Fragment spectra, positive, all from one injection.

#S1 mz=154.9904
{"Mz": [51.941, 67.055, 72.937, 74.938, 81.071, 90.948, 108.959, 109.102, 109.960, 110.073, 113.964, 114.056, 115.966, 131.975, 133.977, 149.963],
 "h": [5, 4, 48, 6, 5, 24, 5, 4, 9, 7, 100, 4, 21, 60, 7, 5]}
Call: Likely inorganic or metal-containing ion. Retention 4.1 min.

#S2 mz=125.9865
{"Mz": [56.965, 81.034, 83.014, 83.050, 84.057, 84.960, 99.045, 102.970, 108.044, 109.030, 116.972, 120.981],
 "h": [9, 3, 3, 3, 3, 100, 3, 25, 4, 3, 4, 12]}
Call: Likely calcium adduct ion: CaC3H4NO2+. Retention 4.1 min.

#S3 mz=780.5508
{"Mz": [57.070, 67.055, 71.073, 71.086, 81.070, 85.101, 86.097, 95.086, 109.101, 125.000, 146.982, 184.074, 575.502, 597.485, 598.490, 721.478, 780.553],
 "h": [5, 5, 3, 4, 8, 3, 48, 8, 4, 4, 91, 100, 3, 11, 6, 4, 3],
 "ann": ["C4H9+", "C5H7+", "", "", "C6H9+", "", "C5H12N+", "C7H11+", "C8H13+", "C2H6O4P+", "", "C5H15NO4P+", "", "", "", "C41H70O8P+ (C3H9N lost)", "C44H79NO8P+ precursor"]}
Call: A weak lead: PC 36:5, C44H78NO8P, [M+H]+. Retention 4.1 min.

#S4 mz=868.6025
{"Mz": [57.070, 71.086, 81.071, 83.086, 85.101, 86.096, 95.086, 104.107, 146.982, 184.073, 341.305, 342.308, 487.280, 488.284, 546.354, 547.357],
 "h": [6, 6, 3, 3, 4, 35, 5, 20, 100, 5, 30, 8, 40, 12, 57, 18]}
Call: Low-mass fragments fit 104.107 C5H14NO+, 86.096 C5H12N+, 71.086 C5H11+, 57.070 C4H9+. Retention 4.2 min.

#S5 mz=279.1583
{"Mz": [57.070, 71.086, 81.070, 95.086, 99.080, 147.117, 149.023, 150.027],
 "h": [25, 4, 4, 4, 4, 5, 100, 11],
 "ann": ["C4H9+", "C5H11+", "", "C7H11+ (C9H12O4 lost)", "C6H11O+ (C10H12O3 lost)", "C11H15+ (C5H8O4 lost)", "C8H5O3+ (C8H18O lost)", ""]}
Call: [M+H]+ of C16H22O4; a weak lead is Dibutyl phthalate, CCCCOC(=O)c1ccccc1C(=O)OCCCC or something close to it. Class: Benzene and substituted derivatives. Retention 4.2 min.
Candidates for C16H22O4 [M+H]+, with the chance of each: Dibutyl phthalate, CCCCOC(=O)c1ccccc1C(=O)OCCCC 0.66 | Diisobutyl phthalate, CC(C)COC(=O)c1ccccc1C(=O)OCC(C)C 0.08 | something else 0.26

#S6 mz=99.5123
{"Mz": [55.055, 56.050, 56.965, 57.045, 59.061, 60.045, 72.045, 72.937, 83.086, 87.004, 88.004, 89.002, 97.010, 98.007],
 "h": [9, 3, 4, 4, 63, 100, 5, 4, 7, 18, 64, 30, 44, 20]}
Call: No confident match or formula. Retention 4.2 min.

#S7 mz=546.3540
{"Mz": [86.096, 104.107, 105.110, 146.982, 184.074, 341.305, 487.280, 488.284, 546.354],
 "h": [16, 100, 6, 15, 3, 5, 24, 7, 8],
 "ann": ["C5H12N+", "C5H14NO+", "", "C2H5NaO4P+", "", "C21H41O3+", "C23H45NaO7P+ (C3H9N lost)", "", "C26H54NNaO7P+ precursor"]}
Call: Ion C26H54NNaO7P+, likely [M+Na]+ of C26H54NO7P; structure open. Class: Glycerophospholipids. Retention 4.2 min.

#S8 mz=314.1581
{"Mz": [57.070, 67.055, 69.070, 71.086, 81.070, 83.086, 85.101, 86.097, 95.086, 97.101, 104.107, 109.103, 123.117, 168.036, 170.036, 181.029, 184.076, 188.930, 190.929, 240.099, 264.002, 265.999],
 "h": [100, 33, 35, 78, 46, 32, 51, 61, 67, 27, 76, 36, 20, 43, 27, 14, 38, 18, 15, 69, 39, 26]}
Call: Low-mass fragments fit 123.117 C9H15+, 104.107 C5H14NO+, 97.101 C7H13+, 95.086 C7H11+, 86.097 C5H12N+, 85.101 C6H13+, 83.086 C6H11+, 81.070 C6H9+, 71.086 C5H11+, 69.070 C5H9+, 67.055 C5H7+, 57.070 C4H9+. Candidate ion formulas, none certain: C15H24NO6+ (79% of fragment height). Retention 4.2 min.

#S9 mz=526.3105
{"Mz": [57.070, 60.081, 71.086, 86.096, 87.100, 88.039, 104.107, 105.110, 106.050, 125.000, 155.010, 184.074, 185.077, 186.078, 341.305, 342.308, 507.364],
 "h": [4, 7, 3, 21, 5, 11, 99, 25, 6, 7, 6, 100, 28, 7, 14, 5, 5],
 "ann": ["", "C3H10N+", "", "C5H12N+", "", "C3H6NO2+", "C5H14NO+", "", "C3H8NO3+", "C2H6O4P+", "C3H8O5P+", "C5H15NO4P+", "", "", "C21H41O3+ (C3H8NO6P lost)", "", ""]}
Call: A weak lead: PC 16:0;O, C24H48NO9P, [M+H]+. Retention 4.3 min.

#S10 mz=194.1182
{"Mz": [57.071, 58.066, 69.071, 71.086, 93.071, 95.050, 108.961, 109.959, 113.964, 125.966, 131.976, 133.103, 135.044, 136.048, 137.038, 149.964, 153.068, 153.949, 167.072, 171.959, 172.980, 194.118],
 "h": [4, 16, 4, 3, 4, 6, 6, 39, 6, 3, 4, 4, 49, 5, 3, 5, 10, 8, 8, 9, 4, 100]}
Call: The ion is C11H16NO2+. Retention 4.3 min.

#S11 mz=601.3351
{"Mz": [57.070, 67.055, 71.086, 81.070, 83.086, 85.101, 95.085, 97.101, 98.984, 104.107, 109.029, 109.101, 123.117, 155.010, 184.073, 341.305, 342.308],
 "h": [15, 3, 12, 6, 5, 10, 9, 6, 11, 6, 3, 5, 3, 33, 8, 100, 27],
 "ann": ["C4H9+", "", "C5H11+", "C6H9+", "C6H11+", "C6H13+", "C7H11+", "C7H13+", "H4O4P+", "", "", "C8H13+", "", "C3H8O5P+", "", "C21H41O3+", ""]}
Call: Likely the lipid LPI 18:0 (C27H53O12P, [M+H]+). Retention 4.3 min.

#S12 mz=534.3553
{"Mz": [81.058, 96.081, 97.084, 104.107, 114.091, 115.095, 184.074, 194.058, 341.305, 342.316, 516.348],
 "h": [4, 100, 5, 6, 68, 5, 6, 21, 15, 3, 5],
 "ann": ["", "C6H10N+", "", "C5H14NO+", "C6H12NO+", "", "C5H15NO4P+", "C6H13NO4P+", "C21H41O3+ (C6H12NO4P lost)", "", "C27H51NO6P+ (H2O lost)"]}
Call: A weak lead: LPC 19:2, C27H52NO7P, [M+H]+. The call may need more than this one scan. Retention 4.4 min.

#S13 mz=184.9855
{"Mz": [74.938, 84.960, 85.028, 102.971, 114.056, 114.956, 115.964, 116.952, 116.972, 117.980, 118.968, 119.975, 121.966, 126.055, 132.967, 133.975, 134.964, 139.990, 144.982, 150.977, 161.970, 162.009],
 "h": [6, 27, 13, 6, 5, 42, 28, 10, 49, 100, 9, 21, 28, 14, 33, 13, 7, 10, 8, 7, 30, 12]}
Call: Likely inorganic or metal-containing ion. Retention 4.4 min.

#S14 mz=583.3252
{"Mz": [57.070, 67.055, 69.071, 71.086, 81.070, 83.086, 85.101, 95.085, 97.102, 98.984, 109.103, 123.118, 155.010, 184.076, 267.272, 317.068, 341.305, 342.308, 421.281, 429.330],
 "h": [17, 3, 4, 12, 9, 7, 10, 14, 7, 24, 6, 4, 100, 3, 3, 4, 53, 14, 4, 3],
 "ann": ["C4H9+", "", "", "C5H11+", "C6H9+", "C6H11+", "C6H13+", "C7H11+", "C7H13+", "H4O4P+", "", "", "C3H8O5P+", "", "", "", "C21H41O3+", "", "", ""]}
Call: Likely the lipid LPI 18:0 (C27H53O12P, [M+H-H2O]+). Retention 4.4 min.

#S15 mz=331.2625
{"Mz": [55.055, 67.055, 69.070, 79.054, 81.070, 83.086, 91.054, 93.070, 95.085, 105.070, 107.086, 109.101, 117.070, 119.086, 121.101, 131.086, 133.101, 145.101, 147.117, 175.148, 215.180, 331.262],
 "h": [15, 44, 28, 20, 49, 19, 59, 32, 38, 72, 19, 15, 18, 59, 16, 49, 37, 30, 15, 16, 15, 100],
 "ann": ["C4H7+", "C5H7+", "C5H9+", "C6H7+", "C6H9+", "C6H11+", "C7H7+", "C7H9+", "C7H11+", "C8H9+", "C8H11+", "C8H13+", "C9H9+", "C9H11+", "C9H13+", "C10H11+", "C10H13+ (C12H22O2 lost)", "C11H13+ (C11H22O2 lost)", "C11H15+ (C11H20O2 lost)", "C13H19+ (C9H16O2 lost)", "C16H23+ (C6H12O2 lost)", "C22H35O2+ precursor"]}
Call: Ion C22H35O2+, likely [M+H]+ of C22H34O2; structure open. Class: Fatty Acyls. Retention 4.4 min.

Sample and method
Source: Mus musculus
Acquired on: Q-Exactive
Preparation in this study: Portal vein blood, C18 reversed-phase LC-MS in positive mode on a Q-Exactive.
Latitude and longitude as deposited: 32.84 N, 117.26 W
Medium: high-fat diet
Method: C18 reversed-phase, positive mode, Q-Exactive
Material: portal vein blood
Treatment: intermittent hypoxia (IHH)
Genotype: LDLR knockout
Time: 4 weeks
Title: Mouse Blood Metabolites
